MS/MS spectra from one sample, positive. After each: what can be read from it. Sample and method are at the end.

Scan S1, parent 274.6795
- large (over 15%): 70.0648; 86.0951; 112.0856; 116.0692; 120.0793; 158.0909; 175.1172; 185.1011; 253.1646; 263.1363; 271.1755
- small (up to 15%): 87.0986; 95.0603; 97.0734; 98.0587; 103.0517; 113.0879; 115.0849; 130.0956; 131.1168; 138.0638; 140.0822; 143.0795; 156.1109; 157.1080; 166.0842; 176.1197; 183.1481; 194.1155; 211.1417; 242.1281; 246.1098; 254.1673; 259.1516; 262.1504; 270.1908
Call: By mass alone: 70.0648 C4H8N+. Possible markers: 70.0648 (proline immonium). It comes off at 3.3 min.

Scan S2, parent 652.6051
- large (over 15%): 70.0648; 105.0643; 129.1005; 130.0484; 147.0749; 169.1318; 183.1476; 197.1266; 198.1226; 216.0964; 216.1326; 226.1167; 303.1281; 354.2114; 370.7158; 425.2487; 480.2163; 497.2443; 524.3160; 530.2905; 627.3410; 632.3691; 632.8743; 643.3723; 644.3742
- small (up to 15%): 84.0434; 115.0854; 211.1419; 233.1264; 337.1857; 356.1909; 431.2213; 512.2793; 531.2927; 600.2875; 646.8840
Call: By mass alone: 70.0648 C4H8N+. Possible markers: 70.0648 (proline immonium). It comes off at 3.3 min.

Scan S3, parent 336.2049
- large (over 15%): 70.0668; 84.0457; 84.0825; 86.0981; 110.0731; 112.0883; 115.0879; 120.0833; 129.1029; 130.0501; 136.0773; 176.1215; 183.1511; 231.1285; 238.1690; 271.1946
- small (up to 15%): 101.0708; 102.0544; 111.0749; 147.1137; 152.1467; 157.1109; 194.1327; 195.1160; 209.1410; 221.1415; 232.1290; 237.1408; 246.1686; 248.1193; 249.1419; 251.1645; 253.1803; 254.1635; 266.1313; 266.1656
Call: By mass alone: 130.0501 C5H8NO3+, 129.1029 C6H13N2O+, 102.0544 C4H8NO2+, 101.0708 C4H9N2O+. It comes off at 2.6 min.

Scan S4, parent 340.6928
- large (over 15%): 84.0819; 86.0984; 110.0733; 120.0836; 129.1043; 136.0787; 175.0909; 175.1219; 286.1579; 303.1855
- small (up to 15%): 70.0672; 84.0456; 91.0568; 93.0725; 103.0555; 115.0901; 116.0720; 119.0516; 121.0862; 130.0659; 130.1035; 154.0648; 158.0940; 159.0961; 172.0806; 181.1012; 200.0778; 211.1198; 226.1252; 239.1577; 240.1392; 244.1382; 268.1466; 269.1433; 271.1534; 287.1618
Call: By mass alone: 130.0659 C9H8N+, 84.0819 C5H10N+. Possible markers: 84.0819 (lysine or pipecolate immonium). It comes off at 2.7 min.

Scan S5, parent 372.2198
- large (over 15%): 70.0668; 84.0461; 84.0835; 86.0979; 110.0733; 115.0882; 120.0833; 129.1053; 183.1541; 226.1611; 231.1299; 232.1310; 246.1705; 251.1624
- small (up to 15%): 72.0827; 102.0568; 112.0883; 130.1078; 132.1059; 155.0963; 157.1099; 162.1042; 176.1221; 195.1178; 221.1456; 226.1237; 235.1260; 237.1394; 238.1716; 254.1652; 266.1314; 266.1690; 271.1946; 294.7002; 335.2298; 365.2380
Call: Mass differences fit C6H10O4 to 226.1611. It comes off at 2.8 min.

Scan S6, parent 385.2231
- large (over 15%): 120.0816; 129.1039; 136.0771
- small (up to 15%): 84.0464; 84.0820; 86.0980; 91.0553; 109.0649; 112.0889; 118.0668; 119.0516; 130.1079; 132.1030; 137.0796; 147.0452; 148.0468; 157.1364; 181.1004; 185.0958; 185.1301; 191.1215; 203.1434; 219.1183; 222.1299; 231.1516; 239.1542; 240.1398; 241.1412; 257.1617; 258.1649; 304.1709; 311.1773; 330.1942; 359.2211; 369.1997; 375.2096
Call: By mass alone: 132.1030 C6H14NO2+, 91.0553 C7H7+. It comes off at 3.3 min.

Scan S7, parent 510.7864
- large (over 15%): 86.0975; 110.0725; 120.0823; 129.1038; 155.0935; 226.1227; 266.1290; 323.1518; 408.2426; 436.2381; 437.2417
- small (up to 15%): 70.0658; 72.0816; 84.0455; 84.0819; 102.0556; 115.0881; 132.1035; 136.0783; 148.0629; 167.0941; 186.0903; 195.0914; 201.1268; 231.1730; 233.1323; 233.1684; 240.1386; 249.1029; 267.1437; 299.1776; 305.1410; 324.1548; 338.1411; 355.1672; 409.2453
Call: By mass alone: 102.0556 C4H8NO2+, 86.0975 C5H12N+, 84.0819 C5H10N+, 72.0816 C4H10N+, 70.0658 C4H8N+. Possible markers: 86.0975 (leucine or isoleucine immonium). It comes off at 3.2 min.

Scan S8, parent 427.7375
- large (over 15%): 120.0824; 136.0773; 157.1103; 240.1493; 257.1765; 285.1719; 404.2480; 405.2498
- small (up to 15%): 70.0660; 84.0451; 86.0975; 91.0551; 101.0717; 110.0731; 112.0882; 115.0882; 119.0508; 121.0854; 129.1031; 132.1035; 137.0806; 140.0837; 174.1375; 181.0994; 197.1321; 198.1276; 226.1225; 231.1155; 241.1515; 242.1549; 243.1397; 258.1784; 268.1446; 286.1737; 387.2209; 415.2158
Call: By mass alone: 101.0717 C4H9N2O+, 86.0975 C5H12N+, 84.0451 C4H6NO+. It comes off at 3.2 min.

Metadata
Species: Mus musculus
Mass spectrometer: impact
This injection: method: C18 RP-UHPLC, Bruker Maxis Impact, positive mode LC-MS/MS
Keywords: GNPS, Metabolomics, mus musculus
